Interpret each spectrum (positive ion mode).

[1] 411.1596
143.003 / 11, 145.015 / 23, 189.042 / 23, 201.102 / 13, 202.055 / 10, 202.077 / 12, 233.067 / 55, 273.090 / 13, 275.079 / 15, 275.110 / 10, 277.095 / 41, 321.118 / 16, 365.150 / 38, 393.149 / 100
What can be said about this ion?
Precursor loses H2O to 393.149. Retention 7.5 min.

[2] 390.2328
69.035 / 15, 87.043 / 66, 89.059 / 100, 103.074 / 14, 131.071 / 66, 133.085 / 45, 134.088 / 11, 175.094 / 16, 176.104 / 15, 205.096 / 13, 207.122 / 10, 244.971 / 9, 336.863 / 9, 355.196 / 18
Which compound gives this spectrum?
Precursor loses H2O + NH3 to 355.196. Retention 7.5 min.

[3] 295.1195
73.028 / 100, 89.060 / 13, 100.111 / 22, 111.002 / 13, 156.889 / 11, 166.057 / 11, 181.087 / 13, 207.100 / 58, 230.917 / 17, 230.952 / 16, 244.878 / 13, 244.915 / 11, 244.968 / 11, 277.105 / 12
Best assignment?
Candidate ion formulas, none certain: C16H15N4O2+ 0.11. Retention 7.6 min.

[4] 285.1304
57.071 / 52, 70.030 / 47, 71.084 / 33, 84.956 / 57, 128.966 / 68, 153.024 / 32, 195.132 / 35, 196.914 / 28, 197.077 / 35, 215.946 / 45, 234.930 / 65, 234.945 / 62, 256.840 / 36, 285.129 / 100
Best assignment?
Unassigned. Retention 8.1 min.

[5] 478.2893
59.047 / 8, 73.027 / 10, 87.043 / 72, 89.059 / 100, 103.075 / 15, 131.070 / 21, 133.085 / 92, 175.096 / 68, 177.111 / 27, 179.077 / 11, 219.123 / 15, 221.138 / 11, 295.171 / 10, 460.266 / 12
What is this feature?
No annotation. Retention 8.5 min.

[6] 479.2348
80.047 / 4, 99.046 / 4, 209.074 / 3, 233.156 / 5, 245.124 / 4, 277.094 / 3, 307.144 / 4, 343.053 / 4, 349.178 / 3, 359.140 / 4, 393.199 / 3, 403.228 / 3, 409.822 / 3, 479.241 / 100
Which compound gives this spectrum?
Not annotated. Retention 8.6 min.

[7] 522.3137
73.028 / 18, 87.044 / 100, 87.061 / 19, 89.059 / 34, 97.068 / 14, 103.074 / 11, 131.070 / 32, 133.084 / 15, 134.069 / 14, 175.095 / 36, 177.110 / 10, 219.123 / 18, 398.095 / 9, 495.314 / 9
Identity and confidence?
Not annotated. Retention 8.8 min.

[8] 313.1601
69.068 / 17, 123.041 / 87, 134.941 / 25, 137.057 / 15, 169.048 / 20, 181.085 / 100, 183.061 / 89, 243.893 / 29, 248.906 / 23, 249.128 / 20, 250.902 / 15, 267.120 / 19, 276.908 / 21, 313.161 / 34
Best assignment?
Precursor loses C2H6O to 267.120. Retention 8.8 min.

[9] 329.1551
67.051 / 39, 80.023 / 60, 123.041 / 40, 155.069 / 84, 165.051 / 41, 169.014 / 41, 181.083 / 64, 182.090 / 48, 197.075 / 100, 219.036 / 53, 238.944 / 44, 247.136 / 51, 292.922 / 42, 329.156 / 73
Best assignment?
Not annotated. Retention 9.2 min.

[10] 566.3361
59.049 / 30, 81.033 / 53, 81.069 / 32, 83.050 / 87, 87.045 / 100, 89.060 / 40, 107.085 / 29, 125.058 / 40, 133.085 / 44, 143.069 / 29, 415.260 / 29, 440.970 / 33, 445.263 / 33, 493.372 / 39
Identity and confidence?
Not annotated. Retention 9.2 min.

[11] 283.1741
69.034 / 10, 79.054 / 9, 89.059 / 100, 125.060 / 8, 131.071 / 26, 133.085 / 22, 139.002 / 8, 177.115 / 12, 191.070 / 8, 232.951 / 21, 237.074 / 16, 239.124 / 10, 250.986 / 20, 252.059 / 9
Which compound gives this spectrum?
[M+H]+ of C12H26O7; best candidate, uncertain: Hexaethylene glycol, OCCOCCOCCOCCOCCOCCO. Class: Organooxygen compounds. (p = 0.58). Retention 9.2 min.
Ranked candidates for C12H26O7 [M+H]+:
58% Hexaethylene glycol, OCCOCCOCCOCCOCCOCCO
42% not listed

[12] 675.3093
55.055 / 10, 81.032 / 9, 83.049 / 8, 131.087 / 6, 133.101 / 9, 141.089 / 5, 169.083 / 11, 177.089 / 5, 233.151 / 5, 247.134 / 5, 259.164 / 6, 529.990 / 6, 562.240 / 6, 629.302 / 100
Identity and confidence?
Precursor loses CH2O2 to 629.302. Candidate ion formulas, none certain: C29H47N4O14+ 0.13. Retention 9.4 min.

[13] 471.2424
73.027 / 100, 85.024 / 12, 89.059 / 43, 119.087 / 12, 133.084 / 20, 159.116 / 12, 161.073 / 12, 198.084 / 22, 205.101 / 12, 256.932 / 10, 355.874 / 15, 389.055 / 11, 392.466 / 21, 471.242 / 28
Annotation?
Likely formula C20H38O12 ([M+H]+, ion C20H39O12+). (p = 0.74). Retention 9.5 min.
Ranked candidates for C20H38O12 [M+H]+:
43% O=C(O)CCOCCOCCOCCOCCOCCOCCOCCOCCC(=O)O
10% COC(=O)COCCOCCOCCOCCOCCOCCOCCOCCC(=O)O
4% COC(=O)COCCOCCOCCOCCOCCOCCOCCOCC(=O)OC
43% not listed

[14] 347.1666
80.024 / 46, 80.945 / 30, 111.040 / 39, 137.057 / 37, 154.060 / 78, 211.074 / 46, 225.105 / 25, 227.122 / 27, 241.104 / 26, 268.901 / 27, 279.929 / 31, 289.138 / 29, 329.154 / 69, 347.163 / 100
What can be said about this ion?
Precursor loses H2O to 329.154. Retention 9.5 min.

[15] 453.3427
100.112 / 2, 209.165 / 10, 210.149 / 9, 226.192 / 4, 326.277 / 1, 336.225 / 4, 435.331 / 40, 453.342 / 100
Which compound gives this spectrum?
Precursor loses H2O to 435.331. [M+H]+ of C24H44N4O4; best candidate, uncertain: O=C1CCCCC(=O)NCCCCCCNC(=O)CCCCC(=O)NCCCCCCN1. Class: Lactams. (p = 0.63). Retention 9.5 min.
Ranked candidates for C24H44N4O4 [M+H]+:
63% O=C1CCCCC(=O)NCCCCCCNC(=O)CCCCC(=O)NCCCCCCN1
8% O=C1CCCCCNC(=O)CCCCCNC(=O)CCCCCNC(=O)CCCCCN1
29% not listed

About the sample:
Sample origin: Mus musculus
Mass spectrometer: 6545 Q-TOF LC/MS
Preparation in this study: BALF extracted with chloroform-methanol-water (1:3:1); LC-MS/MS on Agilent 6545 Q-TOF, Poroshell 120 SB-C18 column (2.1x100 mm, 2.7 um), positive mode.
Study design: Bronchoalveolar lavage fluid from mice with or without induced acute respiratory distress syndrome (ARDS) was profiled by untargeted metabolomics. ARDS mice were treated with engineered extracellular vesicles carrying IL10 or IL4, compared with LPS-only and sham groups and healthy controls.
Run details: extract: chloroform-methanol-water (1:3:1); material: bronchoalveolar lavage fluid; latitude and longitude as deposited: 40.00 N, 83.02 W; treatment: LPS ARDS plus IL10 engineered EVs; health: ARDS model
Data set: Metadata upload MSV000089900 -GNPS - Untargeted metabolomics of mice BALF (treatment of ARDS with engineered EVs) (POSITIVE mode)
